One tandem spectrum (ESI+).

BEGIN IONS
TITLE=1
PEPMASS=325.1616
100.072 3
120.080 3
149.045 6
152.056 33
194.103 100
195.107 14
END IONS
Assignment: Tentatively Valacyclovir, CC(C)C(N)C(=O)OCCOCn1cnc2c(O)nc(N)nc21 or a related isomer (C13H20N6O4, [M+H]+). tR 0.5 min.
Chance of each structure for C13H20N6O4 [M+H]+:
0.45 Valacyclovir, CC(C)C(N)C(=O)OCCOCn1cnc2c(O)nc(N)nc21
0.55 other
Assigned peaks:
m/z 194.103 C8H12N5O+
m/z 152.056 C5H6N5O+
m/z 149.045 C6H5N4O+

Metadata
Sample origin: Homo sapiens
MS platform: maXis
Treatment: storage in freezer for 1 month
Material: urine
Dataset: Urine Storage Study 5.16.22
